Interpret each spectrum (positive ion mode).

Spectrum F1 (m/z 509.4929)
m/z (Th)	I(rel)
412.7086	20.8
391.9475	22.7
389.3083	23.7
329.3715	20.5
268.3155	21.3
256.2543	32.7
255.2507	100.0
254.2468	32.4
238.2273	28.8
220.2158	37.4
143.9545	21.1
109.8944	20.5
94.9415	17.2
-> Tentative composition C32H63N2O2+. The selected precursor is its M+2 isotope peak. It comes off at 1170 s.

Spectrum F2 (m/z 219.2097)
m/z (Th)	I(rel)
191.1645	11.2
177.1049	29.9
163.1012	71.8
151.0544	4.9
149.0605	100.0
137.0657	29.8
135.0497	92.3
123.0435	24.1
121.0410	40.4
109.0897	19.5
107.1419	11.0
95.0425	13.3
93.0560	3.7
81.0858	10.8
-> The ion is C16H27+. This scan alone may not settle the call. Much of the strong signal is not assigned to this ion. It comes off at 1217 s.

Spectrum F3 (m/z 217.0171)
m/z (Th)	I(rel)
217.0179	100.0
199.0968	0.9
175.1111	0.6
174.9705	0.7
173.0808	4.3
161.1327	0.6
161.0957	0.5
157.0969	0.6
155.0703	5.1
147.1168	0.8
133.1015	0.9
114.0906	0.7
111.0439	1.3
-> Precursor loses C3H6 to 174.9705. Small ions: 111.0439 C6H7O2+. It comes off at 1181 s.

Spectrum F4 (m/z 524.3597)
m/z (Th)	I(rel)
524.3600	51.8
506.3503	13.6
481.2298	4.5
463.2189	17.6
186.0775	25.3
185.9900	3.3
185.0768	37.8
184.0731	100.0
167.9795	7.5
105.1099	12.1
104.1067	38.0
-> The ion is C26H53NO7P+. Class: Glycerophospholipids. The selected precursor is its M+2 isotope peak. (p = 0.93). It comes off at 1193 s.

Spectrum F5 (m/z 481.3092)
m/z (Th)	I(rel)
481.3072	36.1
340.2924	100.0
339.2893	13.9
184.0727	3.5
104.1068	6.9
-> Tentative composition C23H47NO7P+. The selected precursor is its M+1 isotope peak. It comes off at 1189 s.

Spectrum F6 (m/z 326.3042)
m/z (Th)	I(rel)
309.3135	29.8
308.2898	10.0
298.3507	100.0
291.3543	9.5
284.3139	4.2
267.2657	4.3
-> The ion is C20H40NO2+. Much of the strong signal is not assigned to this ion. It comes off at 1163 s.

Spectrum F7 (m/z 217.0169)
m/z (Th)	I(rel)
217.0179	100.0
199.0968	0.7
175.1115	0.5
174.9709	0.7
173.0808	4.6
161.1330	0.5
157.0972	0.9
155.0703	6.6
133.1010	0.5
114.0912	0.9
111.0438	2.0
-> Precursor loses C3H6 to 174.9709. Small ions: 111.0438 C6H7O2+. It comes off at 1245 s.

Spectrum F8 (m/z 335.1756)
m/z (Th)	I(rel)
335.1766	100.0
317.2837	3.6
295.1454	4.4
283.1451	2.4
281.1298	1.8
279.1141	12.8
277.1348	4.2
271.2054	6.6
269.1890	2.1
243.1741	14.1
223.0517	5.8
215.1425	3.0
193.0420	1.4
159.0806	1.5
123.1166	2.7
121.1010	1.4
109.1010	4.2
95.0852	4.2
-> Precursor loses C4H8 to 279.1141. Small ions: 123.1166 C9H15+, 121.1010 C9H13+, 109.1010 C8H13+, 95.0852 C7H11+. Candidate ion formulas, none certain: C20H28ClO2+ 0.34. It comes off at 1255 s.

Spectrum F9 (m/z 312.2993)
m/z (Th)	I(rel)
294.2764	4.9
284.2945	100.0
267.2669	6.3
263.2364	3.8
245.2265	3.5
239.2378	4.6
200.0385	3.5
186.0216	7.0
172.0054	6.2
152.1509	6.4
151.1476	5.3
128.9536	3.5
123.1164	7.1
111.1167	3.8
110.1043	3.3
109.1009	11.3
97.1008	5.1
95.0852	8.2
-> Small ions: 151.1476 C11H19+, 123.1164 C9H15+, 109.1009 C8H13+, 97.1008 C7H13+, 95.0852 C7H11+. Candidate ion formulas, none certain: C18H38N3O+ 0.33. It comes off at 1190 s.

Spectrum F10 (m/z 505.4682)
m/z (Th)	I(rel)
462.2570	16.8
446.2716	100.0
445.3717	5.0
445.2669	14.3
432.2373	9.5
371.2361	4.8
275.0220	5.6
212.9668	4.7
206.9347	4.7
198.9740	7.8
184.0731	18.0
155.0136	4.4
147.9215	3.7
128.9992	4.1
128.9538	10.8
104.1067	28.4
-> Tentative composition C30H62N2NaO2+. This ion alone may not settle the call. It comes off at 1233 s.

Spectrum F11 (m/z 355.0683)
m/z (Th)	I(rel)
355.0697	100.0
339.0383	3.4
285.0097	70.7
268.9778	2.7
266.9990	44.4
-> Reads as siloxane background ion. (p = 0.95). It comes off at 1270 s.

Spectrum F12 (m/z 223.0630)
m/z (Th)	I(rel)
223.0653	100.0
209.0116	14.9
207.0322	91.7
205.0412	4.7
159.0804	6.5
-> Reads as siloxane background ion. (p = 0.95). It comes off at 1254 s.

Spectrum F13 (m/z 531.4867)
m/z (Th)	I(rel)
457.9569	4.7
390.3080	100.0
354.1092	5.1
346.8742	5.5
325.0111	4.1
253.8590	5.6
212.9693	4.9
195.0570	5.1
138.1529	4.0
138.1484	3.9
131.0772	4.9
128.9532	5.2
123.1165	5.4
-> Tentative composition C34H63N2O2+. This scan alone may not settle the call. Much of the strong signal is not assigned to this ion. It comes off at 1165 s.

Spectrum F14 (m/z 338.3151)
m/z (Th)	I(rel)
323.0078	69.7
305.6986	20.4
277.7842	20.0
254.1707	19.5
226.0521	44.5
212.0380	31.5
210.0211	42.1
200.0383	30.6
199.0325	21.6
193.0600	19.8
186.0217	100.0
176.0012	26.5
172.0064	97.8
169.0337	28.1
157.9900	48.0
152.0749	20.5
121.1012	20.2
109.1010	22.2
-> Small ions: 121.1012 C9H13+, 109.1010 C8H13+. It comes off at 1268 s.

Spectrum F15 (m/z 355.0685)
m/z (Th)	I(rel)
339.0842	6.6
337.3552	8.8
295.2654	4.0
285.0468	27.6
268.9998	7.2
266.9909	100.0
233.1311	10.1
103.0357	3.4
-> Reads as siloxane background ion. This scan alone may not settle the call. (p = 0.93). It comes off at 1211 s.

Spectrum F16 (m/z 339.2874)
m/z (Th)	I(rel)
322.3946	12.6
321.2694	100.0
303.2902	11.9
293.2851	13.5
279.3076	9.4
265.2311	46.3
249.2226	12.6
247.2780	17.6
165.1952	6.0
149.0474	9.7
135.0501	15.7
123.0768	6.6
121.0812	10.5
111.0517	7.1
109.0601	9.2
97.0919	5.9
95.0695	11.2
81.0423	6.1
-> The ion is C21H39O3+. This scan alone may not settle the call. Much of the strong signal is not assigned to this ion. It comes off at 1193 s.

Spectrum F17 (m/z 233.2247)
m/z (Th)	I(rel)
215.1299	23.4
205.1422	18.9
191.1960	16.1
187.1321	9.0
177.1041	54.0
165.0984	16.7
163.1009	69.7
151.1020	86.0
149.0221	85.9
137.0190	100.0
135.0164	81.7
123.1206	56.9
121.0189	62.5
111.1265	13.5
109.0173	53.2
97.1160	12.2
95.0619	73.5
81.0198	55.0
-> The ion is C17H29+. This scan alone may not settle the call. Much of the strong signal is not assigned to this ion. It comes off at 1121 s.

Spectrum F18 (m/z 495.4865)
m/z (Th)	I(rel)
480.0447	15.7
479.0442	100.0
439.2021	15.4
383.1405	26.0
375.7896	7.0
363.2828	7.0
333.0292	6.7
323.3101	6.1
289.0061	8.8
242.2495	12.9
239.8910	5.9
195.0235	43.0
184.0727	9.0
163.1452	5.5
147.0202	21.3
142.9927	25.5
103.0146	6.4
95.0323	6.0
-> Tentative composition C31H63N2O2+. This scan alone may not settle the call. It comes off at 1262 s.

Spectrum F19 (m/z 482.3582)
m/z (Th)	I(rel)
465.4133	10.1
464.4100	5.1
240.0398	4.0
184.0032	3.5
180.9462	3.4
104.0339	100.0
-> Probably LPC O-16:0, C24H52NO6P, as [M+H]+. This scan alone may not settle the call. (p = 0.78). It comes off at 1252 s.
Fragment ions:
104.0339 C3H6NO3+

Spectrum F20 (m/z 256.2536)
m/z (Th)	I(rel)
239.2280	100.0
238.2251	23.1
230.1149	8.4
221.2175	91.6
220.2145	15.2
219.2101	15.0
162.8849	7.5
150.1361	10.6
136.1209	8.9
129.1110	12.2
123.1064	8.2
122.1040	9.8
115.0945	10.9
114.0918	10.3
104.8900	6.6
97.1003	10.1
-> Precursor loses NH3 to 239.2280, H2O + NH3 to 221.2175. It comes off at 1168 s.

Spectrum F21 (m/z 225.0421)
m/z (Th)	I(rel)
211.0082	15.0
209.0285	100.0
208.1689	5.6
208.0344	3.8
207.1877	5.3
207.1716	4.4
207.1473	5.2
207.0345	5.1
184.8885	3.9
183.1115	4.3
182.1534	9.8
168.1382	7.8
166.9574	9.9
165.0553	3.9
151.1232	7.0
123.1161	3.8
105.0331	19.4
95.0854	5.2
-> No confident match or formula. It comes off at 1222 s.

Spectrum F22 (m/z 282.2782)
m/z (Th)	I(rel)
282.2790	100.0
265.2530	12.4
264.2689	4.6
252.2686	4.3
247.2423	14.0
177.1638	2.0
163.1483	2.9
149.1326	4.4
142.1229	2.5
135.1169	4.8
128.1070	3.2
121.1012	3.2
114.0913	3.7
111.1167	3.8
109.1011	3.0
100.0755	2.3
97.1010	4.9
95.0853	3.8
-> Tentatively the lipid FA 18:1 amide (C18H35NO, [M+H]+). (p = 0.61). It comes off at 1186 s.
Fragment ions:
282.2790 precursor
265.2530 C18H33O+ (loss of NH3)
264.2689 C18H34N+ (loss of H2O)
252.2686 C17H34N+ (loss of CH2O)
247.2423 C18H31+ (loss of H2O + NH3)
149.1326 C11H17+
142.1229 C8H16NO+
135.1169 C10H15+
128.1070 C7H14NO+
121.1012 C9H13+
114.0913 C6H12NO+
111.1167 C8H15+
109.1011 C8H13+
100.0755 C5H10NO+
97.1010 C7H13+
95.0853 C7H11+

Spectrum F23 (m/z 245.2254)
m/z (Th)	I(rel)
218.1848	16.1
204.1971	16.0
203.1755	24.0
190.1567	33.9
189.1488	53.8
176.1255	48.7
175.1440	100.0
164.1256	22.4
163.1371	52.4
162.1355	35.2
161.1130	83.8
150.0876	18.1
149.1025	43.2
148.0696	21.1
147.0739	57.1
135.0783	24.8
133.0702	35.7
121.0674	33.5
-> Tentative composition C18H29+. May be an in-source fragment. Much of the strong signal is not assigned to this ion. It comes off at 1267 s.

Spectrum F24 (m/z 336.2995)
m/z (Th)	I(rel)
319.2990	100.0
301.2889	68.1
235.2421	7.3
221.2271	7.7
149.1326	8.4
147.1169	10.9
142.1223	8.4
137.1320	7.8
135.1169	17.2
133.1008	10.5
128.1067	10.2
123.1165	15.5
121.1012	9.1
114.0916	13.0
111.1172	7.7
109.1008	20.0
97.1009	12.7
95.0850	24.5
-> Ion C20H38N3O+, likely [M+H]+ of C20H37N3O; structure open. This scan alone may not settle the call. (p = 0.75). It comes off at 1149 s.
Fragment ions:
319.2990 C20H37N3+•
235.2421 C17H31+
221.2271 C16H29+
149.1326 C11H17+
147.1169 C11H15+
142.1223 C8H16NO+
137.1320 C10H17+
135.1169 C10H15+
133.1008 C10H13+
128.1067 C7H14NO+
123.1165 C9H15+
121.1012 C9H13+
114.0916 C6H12NO+
111.1172 C8H15+
109.1008 C8H13+
97.1009 C7H13+
95.0850 C7H11+

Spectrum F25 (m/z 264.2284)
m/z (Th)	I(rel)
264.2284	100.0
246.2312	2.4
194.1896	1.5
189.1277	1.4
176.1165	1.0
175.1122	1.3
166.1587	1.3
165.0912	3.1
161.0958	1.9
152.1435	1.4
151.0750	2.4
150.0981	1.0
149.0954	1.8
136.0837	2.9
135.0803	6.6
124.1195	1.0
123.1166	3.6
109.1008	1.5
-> Tentative composition C15H31NNaO+. This ion alone may not settle the call. It comes off at 1199 s.

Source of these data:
Source: Homo sapiens
MS platform: LTQ Orbitrap Velos
Preparation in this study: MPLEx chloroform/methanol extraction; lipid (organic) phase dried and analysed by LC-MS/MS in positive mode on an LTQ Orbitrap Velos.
This injection: method: lipidomics, positive mode; time: 3 hours; treatment: mock infection; material: Calu-3 2B4 cells
Project: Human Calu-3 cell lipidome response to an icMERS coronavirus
